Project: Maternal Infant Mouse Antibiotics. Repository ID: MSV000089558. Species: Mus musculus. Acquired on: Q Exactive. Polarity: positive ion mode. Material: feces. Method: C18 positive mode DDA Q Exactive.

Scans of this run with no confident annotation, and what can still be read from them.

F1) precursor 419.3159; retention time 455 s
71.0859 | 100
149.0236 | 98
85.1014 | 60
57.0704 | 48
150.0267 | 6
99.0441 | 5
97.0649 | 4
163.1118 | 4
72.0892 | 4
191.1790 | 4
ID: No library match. Tentative formulas, best first: C26H43O4+ (score 0.90, explains 82%). Under C26H43O4+: assigned ions: 163.1118 C11H15O+, 149.0236 C8H5O3+, 99.0441 C5H7O2+, 97.0649 C6H9O+, 85.1014 C6H13+, 71.0859 C5H11+, 57.0704 C4H9+.

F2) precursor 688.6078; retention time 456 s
313.2740 | 100 C19H37O3+
355.2635 | 97 C24H35O2+
95.0857 | 28 C7H11+
356.2670 | 26
57.0704 | 22 C4H9+
81.0701 | 20 C6H9+
314.2775 | 20
71.0859 | 17 C5H11+
83.0858 | 16 C6H11+
109.1013 | 16 C8H13+
ID: Ion C40H82NO7+, likely [M+NH4]+ of C40H78O7; structure open. Class: Glycerolipids.
Candidates for C40H78O7 [M+NH4]+, with the chance of each: CCCCCCCCCCCCCCCCCC(=O)OCC(O)COCC(O)COC(=O)CCCCCCCCCCCCCCC (in silico) (6%); CCCCCCCCCCCCCCCCCC(=O)OCC(COC(=O)CCCCCCCCCCCCCCC)OCC(O)CO (4%); CCCCCCCCCCCCCCCCCC(=O)OCC(CO)OC(CO)COC(=O)CCCCCCCCCCCCCCC (4%); none of these (86%)

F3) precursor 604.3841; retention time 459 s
177.1277 | 100 C12H17O+ (piece *Cc1cc(C)c(O)c(C(C)(C)C)c1)
207.1018 | 48 C12H15O3+
263.1646 | 46 C16H23O3+ (piece *CCOC(=O)CCc1cc(C)c(O)c(C(C)(C)C)c1)
87.0442 | 45 C4H7O2+
121.0650 | 18 C8H9O+
95.0856 | 17 C7H11+
93.0700 | 11 C7H9+
81.0701 | 10 C6H9+
178.1309 | 10
163.0753 | 9 C10H11O2+
ID: Likely Cc1cc(CCC(=O)OCCOCCOCCOC(=O)CCc2cc(C)c(O)c(C(C)(C)C)c2)cc(C(C)(C)C)c1O (C34H50O8, [M+NH4]+).
Candidates for C34H50O8 [M+NH4]+, with the chance of each: Cc1cc(CCC(=O)OCCOCCOCCOC(=O)CCc2cc(C)c(O)c(C(C)(C)C)c2)cc(C(C)(C)C)c1O (81%); none of these (19%)

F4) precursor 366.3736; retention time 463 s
366.3736 | 100 C24H48NO+ (precursor)
284.2951 | 83 C18H38NO+
285.2983 | 15
88.0758 | 9 C4H10NO+
85.0762 | 8
326.3416 | 5 C21H44NO+
91.8920 | 4
97.1014 | 4 C7H13+
95.0856 | 4 C7H11+
83.0857 | 3 C6H11+
ID: Ion C24H48NO+, likely [M+H]+ of C24H47NO; structure open.
Candidates for C24H47NO [M+H]+, with the chance of each: N-cyclohexyloctadecanamide, CCCCCCCCCCCCCCCCCC(=O)NC1CCCCC1 (28%); none of these (72%)

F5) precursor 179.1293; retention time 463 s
137.0824 | 100 C6H9N4+
95.0605 | 28 C5H7N2+
136.0872 | 10 C7H10N3+
179.1293 | 10 C9H15N4+ (precursor)
97.0398 | 9
161.0824 | 9
110.0714 | 9 C5H8N3+
138.0856 | 8
138.1029 | 8 C7H12N3+
122.0714 | 7 C6H8N3+
ID: Ion C9H15N4+, likely [M+H]+ of C9H14N4; structure open.

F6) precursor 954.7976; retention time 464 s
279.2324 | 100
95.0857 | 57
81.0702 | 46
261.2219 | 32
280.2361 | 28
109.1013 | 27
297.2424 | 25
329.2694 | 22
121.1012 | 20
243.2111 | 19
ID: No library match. Formula: undetermined. Low-mass fragments fit 121.1012 C9H13+, 109.1013 C8H13+, 95.0857 C7H11+, 81.0702 C6H9+.

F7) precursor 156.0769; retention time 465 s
110.0714 | 100 C5H8N3+ histidine immonium
98.0476 | 29
69.0452 | 22 C3H5N2+
139.0742 | 21 C6H9N3O+•
138.0664 | 6 C6H8N3O+
114.1027 | 6
111.0748 | 5
87.0555 | 5 C3H7N2O+
97.0762 | 4 C5H9N2+
138.1028 | 4
ID: Likely histidine, NC(Cc1c[nH]cn1)C(=O)O (C6H9N3O2, [M+H]+).
Candidates for C6H9N3O2 [M+H]+, with the chance of each: histidine, NC(Cc1c[nH]cn1)C(=O)O (78%); none of these (22%)

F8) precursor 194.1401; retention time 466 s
154.1089 | 100 C6H12N5+
178.1090 | 66 C8H12N5+
135.1170 | 62
113.0823 | 61 C4H9N4+
136.0872 | 49 C7H10N3+
137.0824 | 44 C6H9N4+
112.0870 | 31 C5H10N3+
149.0824 | 30 C7H9N4+
194.1403 | 27 C9H16N5+ (precursor)
111.0918 | 27 C6H11N2+
ID: Tentative composition C9H16N5+.

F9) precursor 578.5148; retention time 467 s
60.0449 | 100 C2H6NO+
262.2534 | 58 C18H32N+
81.0701 | 55 C6H9+
95.0856 | 40 C7H11+
280.2643 | 33 C18H34NO+
298.2748 | 30 C18H36NO2+
109.1013 | 25 C8H13+
83.0858 | 23 C6H11+
121.1013 | 23 C9H13+
67.0547 | 21 C5H7+
ID: Tentative composition C36H68NO4+.

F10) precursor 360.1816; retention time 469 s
163.0756 | 100 C10H11O2+
105.0337 | 37 C7H5O+
164.0789 | 11
91.8913 | 1
106.0370 | 1
123.0807 | 1
281.7710 | 1
ID: Tentatively Di(propylene glycol) dibenzoate, CC(COCC(C)OC(=O)c1ccccc1)OC(=O)c1ccccc1 (C20H22O5, [M+NH4]+). Class: Benzene and substituted derivatives.
Candidates for C20H22O5 [M+NH4]+, with the chance of each: Di(propylene glycol) dibenzoate, CC(COCC(C)OC(=O)c1ccccc1)OC(=O)c1ccccc1 (63%); 2-(2-benzoyloxypropoxy)propyl benzoate, CC(COC(=O)c1ccccc1)OCC(C)OC(=O)c1ccccc1 (14%); 2-(1-benzoyloxypropan-2-yloxy)propyl benzoate, CC(COC(=O)c1ccccc1)OC(C)COC(=O)c1ccccc1 (6%); 3-(3-benzoyloxypropoxy)propyl benzoate, O=C(OCCCOCCCOC(=O)c1ccccc1)c1ccccc1 (4%); none of these (13%)

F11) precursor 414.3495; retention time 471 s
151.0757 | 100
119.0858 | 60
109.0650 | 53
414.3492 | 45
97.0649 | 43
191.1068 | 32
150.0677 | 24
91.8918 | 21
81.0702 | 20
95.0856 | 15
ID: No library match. Formula: undetermined. Low-mass fragments fit 151.0757 C9H11O2+, 119.0858 C9H11+, 109.0650 C7H9O+, 97.0649 C6H9O+, 95.0856 C7H11+, 81.0702 C6H9+.

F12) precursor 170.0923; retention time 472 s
124.0872 | 100 C6H10N3+
83.0606 | 65 C4H7N2+
98.0477 | 56
59.0609 | 43 C2H7N2+
139.0742 | 34 C6H9N3O+•
111.0919 | 31 C6H11N2+
98.0715 | 22 C4H8N3+
110.0715 | 20 C5H8N3+
97.0636 | 17
85.0763 | 16 C4H9N2+
ID: Ion C7H12N3O2+, likely [M+H]+ of C7H11N3O2; structure open.

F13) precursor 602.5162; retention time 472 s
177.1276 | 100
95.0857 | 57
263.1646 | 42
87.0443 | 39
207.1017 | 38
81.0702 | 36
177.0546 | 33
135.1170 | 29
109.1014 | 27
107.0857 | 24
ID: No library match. Tentative formulas, best first: C38H68NO4+ (score 0.75, explains 100%). Under C38H68NO4+: fragments: 263.1646 C16H23O3+, 207.1017 C12H15O3+, 177.1276 C12H17O+, 177.0546 C10H9O3+, 135.1170 C10H15+, 109.1014 C8H13+, 107.0857 C8H11+, 95.0857 C7H11+, 87.0443 C4H7O2+, 81.0702 C6H9+.

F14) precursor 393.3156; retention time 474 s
393.3156 | 100 C28H41O+ (precursor)
268.1825 | 80 C19H24O+•
69.0703 | 48 C5H9+
269.1860 | 18
83.0858 | 11 C6H11+
109.1013 | 9 C8H13+
57.0704 | 8 C4H9+
253.1590 | 8 C18H21O+
267.1747 | 8 C19H23O+
95.0857 | 4 C7H11+
ID: Tentatively Ergosta-4,6,8(14),22-tetraen-3-one, CC(C)C(C)C=CC(C)C1CCC2=C3C=CC4=CC(=O)CCC4(C)C3CCC21C (C28H40O, [M+H]+).
Candidates for C28H40O [M+H]+, with the chance of each: Ergosta-4,6,8(14),22-tetraen-3-one, CC(C)C(C)C=CC(C)C1CCC2=C3C=CC4=CC(=O)CCC4(C)C3CCC21C (68%); none of these (32%)

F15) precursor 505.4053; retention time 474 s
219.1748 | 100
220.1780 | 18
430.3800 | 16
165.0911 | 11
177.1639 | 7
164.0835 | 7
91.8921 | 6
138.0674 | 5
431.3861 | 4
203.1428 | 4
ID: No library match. Tentative formulas, best first: C35H53O2+ (score 0.65, explains 74%). Under C35H53O2+: fragment formulas: 219.1748 C15H23O+, 177.1639 C13H21+, 165.0911 C10H13O2+.

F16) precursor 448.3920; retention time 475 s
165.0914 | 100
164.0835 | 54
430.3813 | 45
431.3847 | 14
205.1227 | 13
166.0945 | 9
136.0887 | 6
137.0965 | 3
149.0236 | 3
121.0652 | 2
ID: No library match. Tentative formulas, best first: C25H55NO3P+ (score 0.22, explains 76%). Neutral losses: H2O to 430.3813. Low-mass fragments fit 165.0914 C10H13O2+.

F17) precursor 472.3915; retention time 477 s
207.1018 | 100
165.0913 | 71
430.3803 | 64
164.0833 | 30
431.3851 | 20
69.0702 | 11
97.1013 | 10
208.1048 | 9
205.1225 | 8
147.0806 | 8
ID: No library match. Tentative formulas, best first: C27H55NO3P+ (score 0.10, explains 78%). Neutral losses: C2H2O to 430.3803. Low-mass fragments fit 165.0913 C10H13O2+, 97.1013 C7H13+, 69.0702 C5H9+.

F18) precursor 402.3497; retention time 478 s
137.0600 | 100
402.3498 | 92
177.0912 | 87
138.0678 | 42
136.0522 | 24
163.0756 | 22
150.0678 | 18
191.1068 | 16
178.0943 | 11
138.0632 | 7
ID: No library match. Formula: undetermined. Low-mass fragments fit 137.0600 C8H9O2+.

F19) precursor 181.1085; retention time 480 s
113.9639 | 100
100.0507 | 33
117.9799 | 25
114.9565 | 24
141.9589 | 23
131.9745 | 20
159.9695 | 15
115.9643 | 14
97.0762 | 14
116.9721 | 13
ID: Tentative composition C8H13N4O+. This ion alone may not settle the call. Some main peaks are unassigned, so the spectrum may be mixed.

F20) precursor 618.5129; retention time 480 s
95.0857 | 100 C7H11+
81.0702 | 77 C6H9+
109.1014 | 49 C8H13+
67.0547 | 37 C5H7+
135.1169 | 36 C10H15+
133.1013 | 28 C10H13+
293.2480 | 27 C19H33O2+
173.1328 | 27 C13H17+
291.2323 | 26 C19H31O2+
121.1014 | 26 C9H13+
ID: Tentative composition C38H68NO5+.

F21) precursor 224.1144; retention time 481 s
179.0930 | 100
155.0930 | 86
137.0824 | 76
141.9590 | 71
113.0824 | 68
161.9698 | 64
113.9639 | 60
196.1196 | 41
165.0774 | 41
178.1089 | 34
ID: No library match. Tentative formulas, best first: C9H14N5O2+ (score 0.31, explains 56%). Neutral losses: CO to 196.1196, CH3NO to 179.0930, CH2O2 to 178.1089. Low-mass fragments fit 155.0930 C6H11N4O+, 137.0824 C6H9N4+, 113.0824 C4H9N4+.

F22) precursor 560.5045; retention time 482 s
262.2534 | 100 C18H32N+
263.2570 | 19
280.2639 | 11 C18H34NO+
94.0653 | 8 C6H8N+
250.2535 | 6 C17H32N+
81.0702 | 5 C6H9+
93.0700 | 4 C7H9+
264.2689 | 4 C18H34N+
67.0547 | 4
121.1014 | 4
ID: Ion C36H66NO3+, likely [M+H]+ of C36H65NO3; structure open.

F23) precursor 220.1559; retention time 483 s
178.1089 | 100 C8H12N5+
137.0824 | 87 C6H9N4+
179.0928 | 71
112.0872 | 42 C5H10N3+
136.0872 | 40 C7H10N3+
161.0823 | 35 C8H9N4+
202.1088 | 33
110.0715 | 30 C5H8N3+
220.1558 | 29 C11H18N5+ (precursor)
111.0919 | 26 C6H11N2+
ID: Tentative composition C11H18N5+.

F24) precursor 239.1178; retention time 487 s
239.1182 | 100 C15H15N2O+ (precursor)
147.0681 | 26 C9H9NO+•
146.0603 | 26 C9H8NO+
185.0837 | 9 C12H11NO+•
225.1028 | 8 C14H13N2O+
198.0915 | 7 C13H12NO+
89.0598 | 7
69.0451 | 7 C3H5N2+
211.1235 | 6 C14H15N2+
69.0703 | 6 C5H9+
ID: Ion C15H15N2O+, likely [M+H]+ of C15H14N2O; structure open. A better scan would help confirm this.
Candidates for C15H14N2O [M+H]+, with the chance of each: 1-methyl-3-(pyridin-4-ylmethyl)-3H-indol-2-one, CN1C(=O)C(Cc2ccncc2)c2ccccc21 (9%); 1-methyl-3-(pyridin-3-ylmethyl)-3H-indol-2-one, CN1C(=O)C(Cc2cccnc2)c2ccccc21 (3%); none of these (88%)

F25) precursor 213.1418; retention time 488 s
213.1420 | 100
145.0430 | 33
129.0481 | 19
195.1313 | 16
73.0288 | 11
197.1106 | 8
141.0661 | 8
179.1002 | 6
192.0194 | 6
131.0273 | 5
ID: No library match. Formula: undetermined. Neutral losses: H2O to 195.1313.

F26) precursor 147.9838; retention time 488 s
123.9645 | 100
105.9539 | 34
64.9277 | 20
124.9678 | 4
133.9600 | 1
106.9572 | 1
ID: Reads as inorganic or metal-containing ion.

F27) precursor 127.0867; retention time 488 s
111.0918 | 100
127.0868 | 79 C6H11N2O+ (precursor)
70.0655 | 60 C4H8N+
85.0762 | 56 C4H9N2+
59.0609 | 55 C2H7N2+
68.0499 | 22 C4H6N+
86.0966 | 20
109.0762 | 20 C6H9N2+
60.0449 | 16 C2H6NO+
83.0606 | 16 C4H7N2+
ID: Composition C6H11N2O+; not identified further.

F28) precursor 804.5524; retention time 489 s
89.0598 | 100
59.0497 | 81 C3H7O+
146.9819 | 56 C2H5NaO4P+
133.0861 | 40
86.0966 | 31 C5H12N+
87.0442 | 23 C4H7O2+
103.0755 | 22 C5H11O2+
73.0288 | 17 C3H5O2+
101.0598 | 16 C5H9O2+
147.1017 | 14 C7H15O3+
ID: Tentative composition C44H80NNaO8P+.

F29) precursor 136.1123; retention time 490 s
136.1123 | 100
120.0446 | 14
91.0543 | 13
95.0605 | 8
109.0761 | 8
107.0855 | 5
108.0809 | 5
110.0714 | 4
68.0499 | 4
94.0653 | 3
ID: Composition C9H14N+; not identified further.

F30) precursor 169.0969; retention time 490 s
169.0974 | 100 C8H13N2O2+ (precursor)
124.0871 | 41
110.0966 | 29 C7H12N+
85.0762 | 25 C4H9N2+
111.0918 | 22 C6H11N2+
59.0609 | 22 C2H7N2+
126.1028 | 21
111.0805 | 17 C7H11O+
127.1232 | 15
109.0761 | 14 C6H9N2+
ID: Ion C8H13N2O2+, likely [M+H]+ of C8H12N2O2; structure open.

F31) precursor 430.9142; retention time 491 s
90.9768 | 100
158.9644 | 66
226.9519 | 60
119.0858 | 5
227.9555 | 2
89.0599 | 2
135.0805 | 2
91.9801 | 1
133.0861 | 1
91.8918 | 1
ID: Reads as salt cluster ion (C6H6O12Na7+).

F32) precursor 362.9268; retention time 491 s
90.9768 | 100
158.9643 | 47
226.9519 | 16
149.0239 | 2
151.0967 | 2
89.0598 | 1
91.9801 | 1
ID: Reads as salt cluster ion (C5H5O10Na6+).

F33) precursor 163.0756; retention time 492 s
105.0337 | 100 C7H5O+
163.0755 | 26 C10H11O2+ (precursor)
89.0599 | 22
57.0705 | 20
116.0708 | 16
83.0607 | 15
55.0549 | 14 C4H7+
124.0872 | 14
59.0609 | 10
148.0871 | 8
ID: Ion C10H11O2+, likely [M+H]+ of C10H10O2; structure open. A better scan would help confirm this.
Candidates for C10H10O2 [M+H]+, with the chance of each: Benzoylacetone, CC(=O)CC(=O)c1ccccc1 (23%); Allyl benzoate, C=CCOC(=O)c1ccccc1 (16%); 1-ethyl-3-phenyl-2,4-dioxabicyclo[1.1.0]butane, CCC12OC1(c1ccccc1)O2 (15%); none of these (46%)

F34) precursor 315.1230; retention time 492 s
149.0600 | 100 C9H9O2+ (piece *CCOC(=O)c1ccccc1)
105.0337 | 14 C7H5O+ benzoyl
150.0632 | 10
ID: Likely Diethylene glycol dibenzoate, O=C(OCCOCCOC(=O)c1ccccc1)c1ccccc1 (C18H18O5, [M+H]+).
Candidates for C18H18O5 [M+H]+, with the chance of each: Diethylene glycol dibenzoate, O=C(OCCOCCOC(=O)c1ccccc1)c1ccccc1 (84%); none of these (16%)
